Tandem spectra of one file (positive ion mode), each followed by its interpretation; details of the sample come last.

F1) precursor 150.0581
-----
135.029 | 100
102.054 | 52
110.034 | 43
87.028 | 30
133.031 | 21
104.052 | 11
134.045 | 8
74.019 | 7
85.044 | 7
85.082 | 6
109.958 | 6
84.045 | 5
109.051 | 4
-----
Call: The ion is C5H12NO2S+. Some main peaks are unassigned, so the spectrum may be mixed. tR 19 s.

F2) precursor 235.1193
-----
146.060 | 100 = C9H8NO+ (C2H7N3O lost)
128.049 | 35 = C9H6N+
110.071 | 30 = C5H8N3+
235.121 | 13 = C11H15N4O2+ precursor
118.065 | 6 = C8H8N+
162.100 | 5
148.041 | 4
111.075 | 3
207.123 | 3
147.063 | 3
-----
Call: [M+H]+ of C11H14N4O2; best candidate, uncertain: Cyclo(his-pro), O=C1C(Cc2cnc[nH]2)N=C(O)C2CCCN12. Likely class: Carboxylic acids and derivatives. (p = 0.66). tR 22 s.
Ranked candidates for C11H14N4O2 [M+H]+: 0.66 Cyclo(his-pro), O=C1C(Cc2cnc[nH]2)N=C(O)C2CCCN12; 0.34 something else

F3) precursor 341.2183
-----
244.130 | 100 = C10H18N3O4+ (C6H11N lost)
195.077 | 71 = C9H11N2O3+
244.167 | 67
147.077 | 50 = C5H11N2O3+
110.071 | 31 = C5H8N3+
147.111 | 23
130.049 | 23 = C5H8NO3+
129.101 | 19 = C6H13N2O+
341.219 | 18 = C16H29N4O4+ precursor
227.104 | 16 = C10H15N2O4+
130.083 | 12
226.158 | 12
125.070 | 11 = C6H9N2O+
245.139 | 11 = C13H17N4O+ (C3H12O3 lost)
84.082 | 8 = C5H10N+
192.075 | 8
212.101 | 8
181.107 | 7 = C8H13N4O+
-----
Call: [M+H]+ of C16H28N4O4; a weak lead is prolylprolyllysine, NCCCCC(NC(=O)C1CCCN1C(=O)C1CCCN1)C(=O)O or something close to it. (p = 0.50). tR 25 s.

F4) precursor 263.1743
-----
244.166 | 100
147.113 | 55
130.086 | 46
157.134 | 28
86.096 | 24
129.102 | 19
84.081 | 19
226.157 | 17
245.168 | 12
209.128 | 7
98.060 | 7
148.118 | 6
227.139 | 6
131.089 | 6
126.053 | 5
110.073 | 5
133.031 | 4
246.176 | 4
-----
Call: Low-mass fragments fit 86.096 C5H12N+, 84.081 C5H10N+. Often a marker: 86.096 (leucine or isoleucine immonium), 84.081 (lysine or pipecolate immonium); isomers are possible. No formula scored well. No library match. tR 27 s.

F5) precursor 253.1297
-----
195.112 | 100 = C10H15N2O2+ (CH2N2O lost)
167.118 | 30 = C9H15N2O+ (C2H2N2O2 lost)
125.071 | 16 = C6H9N2O+
110.071 | 13 = C5H8N3+
196.116 | 8
98.060 | 7 = C5H8NO+
194.129 | 7 = C10H16N3O+ (CHNO2 lost)
154.073 | 3
122.097 | 2
-----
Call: Tentative composition C11H17N4O3+. Another ion of the same compound would help confirm this. (p = 0.60). tR 29 s.

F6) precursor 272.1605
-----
127.086 | 100 = C6H11N2O+
215.141 | 94 = C10H19N2O3+ (C2H3NO lost)
155.082 | 18 = C7H11N2O2+
216.145 | 15
129.103 | 11 = C6H13N2O+
209.129 | 9 = C11H17N2O2+ (CH5NO2 lost)
128.089 | 9
169.138 | 8
203.105 | 7
110.073 | 7
84.081 | 6 = C5H10N+
154.073 | 5
128.069 | 5 = C6H10NO2+
112.089 | 5
244.167 | 4 = C11H22N3O3+ (CO lost)
255.133 | 4
84.043 | 3
199.112 | 3
-----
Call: [M+H]+ of C12H21N3O4; a weak lead is Gly-Pro-Val, CC(C)C(NC(=O)C1CCCN1C(=O)CN)C(=O)O or something close to it. (p = 0.66). tR 29 s.
Ranked candidates for C12H21N3O4 [M+H]+: 0.66 Gly-Pro-Val, CC(C)C(NC(=O)C1CCCN1C(=O)CN)C(=O)O; 0.34 something else

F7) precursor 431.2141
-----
332.147 | 100 = C13H22N3O7+ (C5H9NO lost)
235.093 | 64 = C8H15N2O6+
185.092 | 37 = C8H13N2O3+
157.097 | 34 = C7H13N2O2+
226.119 | 29 = C10H16N3O3+
115.087 | 18 = C5H11N2O+
198.125 | 18 = C9H16N3O2+
169.133 | 15 = C9H17N2O+
333.148 | 15
148.061 | 15 = C5H10NO4+
431.217 | 15 = C18H31N4O8+ precursor
197.128 | 13 = C10H17N2O2+
315.166 | 11 = C13H23N4O5+
217.082 | 9 = C8H13N2O5+
216.098 | 8 = C8H14N3O4+
314.137 | 7
187.106 | 7 = C8H15N2O3+
236.095 | 6
-----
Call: Likely formula C18H30N4O8 ([M+H]+, ion C18H31N4O8+). (p = 0.85). tR 30 s.
Ranked candidates for C18H30N4O8 [M+H]+: 0.13 CC(C)C(N)C(=O)N1CCCC1C(=O)NC(CO)C(=O)NC(CCC(=O)O)C(=O)O (in silico); 0.87 something else

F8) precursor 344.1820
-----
116.070 | 100 = C5H10NO2+
227.103 | 84 = C10H15N2O4+
201.123 | 79 = C9H17N2O3+
102.055 | 28 = C4H8NO2+
229.118 | 18 = C10H17N2O4+
181.097 | 13 = C9H13N2O2+
209.093 | 9 = C10H13N2O3+
228.106 | 8
202.126 | 7
84.045 | 7 = C4H6NO+
183.113 | 6 = C9H15N2O2+
156.101 | 6 = C8H14NO2+
117.073 | 6
230.120 | 3
173.128 | 2
138.090 | 2
-----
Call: [M+H]+ of C15H25N3O6; a weak lead is Glu-Val-Pro, CC(C)C(NC(=O)C(N)CCC(=O)O)C(=O)N1CCCC1C(=O)O or something close to it. (p = 0.55). tR 34 s.
Ranked candidates for C15H25N3O6 [M+H]+: 0.55 Glu-Val-Pro, CC(C)C(NC(=O)C(N)CCC(=O)O)C(=O)N1CCCC1C(=O)O; 0.45 something else

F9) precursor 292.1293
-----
136.074 | 100 = C8H10NO+
173.128 | 22
143.119 | 21
160.076 | 20 = C10H10NO+
107.050 | 17 = C7H7O+
181.097 | 16 = C9H13N2O2+
110.072 | 14 = C5H8N3+
120.080 | 14 = C8H10N+
119.047 | 13
199.085 | 12 = C12H11N2O+ (C2H7NO3 lost)
158.061 | 11 = C10H8NO+
247.109 | 10 = C13H15N2O3+ (CH3NO lost)
146.059 | 10 = C9H8NO+
86.096 | 10 = C5H12N+
202.082 | 10 = C7H12N3O4+ (C7H6 lost)
137.079 | 9
132.043 | 9 = C8H6NO+
130.066 | 9 = C9H8N+
-----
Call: Tentative composition C14H18N3O4+. Likely class: Carboxylic acids and derivatives. (p = 0.79). tR 35 s.

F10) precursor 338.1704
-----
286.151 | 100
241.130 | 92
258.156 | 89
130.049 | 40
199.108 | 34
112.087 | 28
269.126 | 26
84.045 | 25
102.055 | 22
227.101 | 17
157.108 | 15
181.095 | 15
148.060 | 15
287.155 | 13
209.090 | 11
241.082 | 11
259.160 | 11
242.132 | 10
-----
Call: Low-mass fragments fit 102.055 C4H8NO2+, 84.045 C4H6NO+. Often a marker: 84.045 (glutamate or glutamine fragment); isomers are possible. Ranked ion formulas (unconfirmed): C16H24N3O5+, score 0.22. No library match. tR 40 s.

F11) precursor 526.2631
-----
227.114 | 100
110.071 | 81 = C5H8N3+
526.263 | 29 = C22H36N7O8+ precursor
209.103 | 19
508.252 | 17 = C22H34N7O7+ (H2O lost)
437.214 | 15 = C19H29N6O6+ (C3H7NO2 lost)
341.219 | 13
228.119 | 12
391.209 | 12
409.218 | 11 = C18H29N6O5+
187.071 | 10
156.077 | 8 = C6H10N3O2+
244.167 | 7
86.096 | 7 = C5H12N+
509.252 | 6
203.102 | 6
340.199 | 6
181.107 | 5
-----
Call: Likely formula C22H35N7O8 ([M+H]+, ion C22H36N7O8+). This scan alone may not settle the call. (p = 0.91). tR 44 s.
Ranked candidates for C22H35N7O8 [M+H]+: 0.12 CCC(C)C(NC(=O)CNC(=O)C(N)CCC(=O)O)C(=O)NC(Cc1cnc[nH]1)C(=O)NC(C)C(=O)O (in silico); 0.07 CC(C)CC(NC(=O)CNC(=O)C(N)CCC(=O)O)C(=O)NC(Cc1cnc[nH]1)C(=O)NC(C)C(=O)O; 0.81 something else

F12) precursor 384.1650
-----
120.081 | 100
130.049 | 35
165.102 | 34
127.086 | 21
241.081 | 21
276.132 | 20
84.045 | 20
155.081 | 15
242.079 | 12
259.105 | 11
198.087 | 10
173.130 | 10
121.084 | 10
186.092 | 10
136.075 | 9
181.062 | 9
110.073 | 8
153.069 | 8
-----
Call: Low-mass fragments fit 120.081 C8H10N+, 84.045 C4H6NO+. Often a marker: 120.081 (phenylalanine immonium), 84.045 (glutamate or glutamine fragment); isomers are possible. No formula scored well. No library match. tR 49 s.

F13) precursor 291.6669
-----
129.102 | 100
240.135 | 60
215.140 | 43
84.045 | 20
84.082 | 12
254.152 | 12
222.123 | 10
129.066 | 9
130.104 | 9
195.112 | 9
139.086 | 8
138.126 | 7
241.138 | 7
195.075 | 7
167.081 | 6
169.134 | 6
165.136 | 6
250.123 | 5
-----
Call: Low-mass fragments fit 84.082 C5H10N+, 84.045 C4H6NO+. Often a marker: 84.045 (glutamate or glutamine fragment); isomers are possible. No formula scored well. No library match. tR 49 s.

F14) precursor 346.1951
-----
183.113 | 100 = C9H15N2O2+
201.124 | 97 = C9H17N2O3+
156.102 | 26 = C8H14NO2+
102.055 | 21 = C4H8NO2+
138.091 | 21 = C8H12NO+
173.129 | 15 = C8H17N2O2+
262.140 | 11 = C10H20N3O5+ (C5H8O lost)
84.044 | 11 = C4H6NO+
184.115 | 11
202.127 | 11
127.087 | 8 = C6H11N2O+
129.103 | 8 = C6H13N2O+
130.085 | 7 = C6H12NO2+
147.114 | 7 = C6H15N2O2+
155.117 | 7 = C8H15N2O+
217.154 | 5 = C10H21N2O3+
118.087 | 5 = C5H12NO2+
211.109 | 5 = C10H15N2O3+
-----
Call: Likely formula C15H27N3O6 ([M+H]+, ion C15H28N3O6+). (p = 0.85). tR 52 s.
Ranked candidates for C15H27N3O6 [M+H]+: 0.47 Glu-Val-Val, CC(C)C(NC(=O)C(NC(=O)C(N)CCC(=O)O)C(C)C)C(=O)O; 0.53 something else

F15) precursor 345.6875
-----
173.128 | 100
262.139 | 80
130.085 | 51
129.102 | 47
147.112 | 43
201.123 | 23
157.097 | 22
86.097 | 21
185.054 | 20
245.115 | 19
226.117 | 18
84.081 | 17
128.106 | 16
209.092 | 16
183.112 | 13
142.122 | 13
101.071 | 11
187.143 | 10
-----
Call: Low-mass fragments fit 101.071 C4H9N2O+, 86.097 C5H12N+, 84.081 C5H10N+. Often a marker: 86.097 (leucine or isoleucine immonium), 84.081 (lysine or pipecolate immonium); isomers are possible. No formula scored well. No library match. tR 55 s.

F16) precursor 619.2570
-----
245.077 | 100
540.008 | 36
217.083 | 36
244.092 | 31 = C9H14N3O5+
262.103 | 24 = C9H16N3O6+
358.162 | 20
242.151 | 18 = C11H20N3O3+
477.991 | 14
558.017 | 12
246.079 | 11
375.188 | 11
475.994 | 8
244.128 | 7
199.071 | 7
455.988 | 7
134.045 | 6
183.149 | 6 = C10H19N2O+
131.118 | 6 = C6H15N2O+
-----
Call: Likely formula C24H38N6O13 ([M+H]+, ion C24H39N6O13+). (p = 0.81). tR 55 s.

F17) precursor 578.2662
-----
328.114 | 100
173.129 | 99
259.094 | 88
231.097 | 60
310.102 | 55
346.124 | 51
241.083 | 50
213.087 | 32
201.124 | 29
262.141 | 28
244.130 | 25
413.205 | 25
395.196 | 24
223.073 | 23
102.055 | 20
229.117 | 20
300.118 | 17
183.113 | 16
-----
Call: Low-mass fragments fit 102.055 C4H8NO2+. No formula scored well. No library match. tR 59 s.

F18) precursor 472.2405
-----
208.108 | 100 = C10H14N3O2+
181.097 | 68 = C9H13N2O2+
454.231 | 61 = C20H32N5O7+ (H2O lost)
180.113 | 58 = C9H14N3O+
209.093 | 47 = C10H13N2O3+
229.119 | 47 = C10H17N2O4+
183.113 | 41 = C9H15N2O2+
355.162 | 30 = C15H23N4O6+
455.234 | 16
338.136 | 15 = C15H20N3O6+
199.108 | 15 = C9H15N2O3+
227.102 | 15 = C10H15N2O4+
344.183 | 12 = C15H26N3O6+
102.055 | 11 = C4H8NO2+
118.086 | 10 = C5H12NO2+
337.152 | 8 = C15H21N4O5+
182.101 | 8
356.165 | 6
-----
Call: Likely formula C20H33N5O8 ([M+H]+, ion C20H34N5O8+). (p = 0.70). tR 63 s.
Ranked candidates for C20H33N5O8 [M+H]+: 0.13 CC(C)C(NC(=O)C(CCC(=O)O)NC(=O)C1CCCN1C(=O)C(N)CCC(N)=O)C(=O)O (in silico); 0.03 CC(C)C(NC(=O)C(CCC(=O)O)NC(=O)C(CCC(N)=O)NC(=O)C1CCCN1)C(=O)O (in silico); 0.84 something else

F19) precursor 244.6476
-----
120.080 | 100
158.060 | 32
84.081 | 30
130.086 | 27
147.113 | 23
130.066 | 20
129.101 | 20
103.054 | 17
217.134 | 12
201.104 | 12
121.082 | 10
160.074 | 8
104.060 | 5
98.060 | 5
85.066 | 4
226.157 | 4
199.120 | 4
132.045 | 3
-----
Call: No formula scored well. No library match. tR 65 s.

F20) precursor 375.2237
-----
129.102 | 100 = C6H13N2O+
167.082 | 81 = C8H11N2O2+
185.092 | 50 = C8H13N2O3+
217.081 | 45 = C8H13N2O5+
157.096 | 44
239.139 | 41 = C12H19N2O3+
171.112 | 35 = C8H15N2O2+
244.166 | 34 = C11H22N3O3+
116.072 | 34 = C5H10NO2+
229.155 | 32 = C11H21N2O3+
233.095 | 32
312.191 | 32 = C15H26N3O4+ (CH5NO2 lost)
102.055 | 30 = C4H8NO2+
155.083 | 28 = C7H11N2O2+
182.046 | 26 = C8H8NO4+
86.096 | 24 = C5H12N+
153.101 | 21 = C8H13N2O+
245.076 | 20 = C9H13N2O6+
-----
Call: Likely formula C16H30N4O6 ([M+H]+, ion C16H31N4O6+). This scan alone may not settle the call. (p = 0.75). tR 67 s.

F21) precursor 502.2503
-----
344.182 | 100
227.103 | 94 = C10H15N2O4+
199.109 | 86 = C9H15N2O3+
229.119 | 55 = C10H17N2O4+
345.186 | 20
247.127 | 16
228.108 | 14
183.114 | 13 = C9H15N2O2+
203.103 | 10 = C8H15N2O4+
167.082 | 10 = C8H11N2O2+
326.171 | 9 = C15H24N3O5+
200.112 | 9
238.117 | 7 = C11H16N3O3+
131.081 | 7 = C5H11N2O2+
226.118 | 6 = C10H16N3O3+
157.096 | 6 = C7H13N2O2+
185.097 | 6 = C13H13O+
245.115 | 6
-----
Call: Likely formula C21H35N5O9 ([M+H]+, ion C21H36N5O9+). (p = 0.87). tR 72 s.
Ranked candidates for C21H35N5O9 [M+H]+: 0.10 CC(N)C(=O)NC(CO)C(=O)N1CCCC1C(=O)NC(CCC(=O)O)C(=O)NC(C(=O)O)C(C)C (in silico); 0.90 something else

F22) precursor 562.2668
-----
183.149 | 100 = C10H19N2O+
182.045 | 77
300.191 | 64 = C14H26N3O4+
263.070 | 46
211.143 | 36
245.075 | 26
344.145 | 24 = C14H22N3O7+
331.161 | 22
215.104 | 19
301.195 | 16
217.082 | 16 = C8H13N2O5+
246.045 | 15
201.124 | 15 = C9H17N2O3+
316.150 | 15 = C13H22N3O6+
171.076 | 15 = C7H11N2O3+
184.150 | 13
199.071 | 12 = C8H11N2O4+
562.270 | 12 = C23H40N5O11+ precursor
-----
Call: Likely formula C23H39N5O11 ([M+H]+, ion C23H40N5O11+). This scan alone may not settle the call. (p = 0.73). tR 80 s.

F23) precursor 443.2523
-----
231.097 | 100 = C9H15N2O5+
169.132 | 13 = C9H17N2O+
244.132 | 12
197.127 | 11 = C10H17N2O2+
86.096 | 10 = C5H12N+
185.165 | 10 = C10H21N2O+
129.102 | 10 = C6H13N2O+
232.101 | 10
223.152 | 8
211.143 | 7 = C11H19N2O2+
130.052 | 7
246.138 | 7
183.151 | 7
110.072 | 6
241.084 | 6
199.109 | 6 = C9H15N2O3+
213.155 | 5
147.079 | 5
-----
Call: Likely formula C20H34N4O7 ([M+H]+, ion C20H35N4O7+). This scan alone may not settle the call. (p = 0.79). tR 80 s.

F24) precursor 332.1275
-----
133.032 | 100 = C5H9O2S+
155.081 | 98 = C7H11N2O2+
150.060 | 85 = C5H12NO2S+
104.054 | 81 = C4H10NS+
110.061 | 29 = C6H8NO+
140.073 | 25
229.153 | 16 = C11H21N2O3+
102.056 | 15 = C4H8NO2+
84.042 | 15
105.056 | 14
129.100 | 12
127.083 | 12
151.058 | 12 = C9H11S+
173.092 | 11 = C7H13N2O3+
183.078 | 11 = C5H15N2O3S+
156.079 | 10
183.148 | 10 = C10H19N2O+
223.085 | 10
-----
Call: Likely formula C13H21N3O5S ([M+H]+, ion C13H22N3O5S+). (p = 0.82). tR 81 s.

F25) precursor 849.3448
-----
849.344 | 100 = C33H53N8O18+ precursor
245.077 | 34
375.188 | 29
262.103 | 29
242.149 | 25 = C11H20N3O3+
358.161 | 25
217.081 | 22
475.167 | 20
588.252 | 19
570.242 | 17
716.311 | 15
619.257 | 15
231.098 | 12
486.219 | 11
244.092 | 11 = C9H14N3O5+
457.159 | 10
203.101 | 10
560.257 | 9
-----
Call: Tentative composition C33H53N8O18+. (p = 0.67). tR 83 s.

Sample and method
Sample origin: Staphylococcus aureus
Acquired on: impact
This injection: strain: TCH1516; medium: CA-MHB; method: positive polarity, MS2; time: 4.0 h
Title: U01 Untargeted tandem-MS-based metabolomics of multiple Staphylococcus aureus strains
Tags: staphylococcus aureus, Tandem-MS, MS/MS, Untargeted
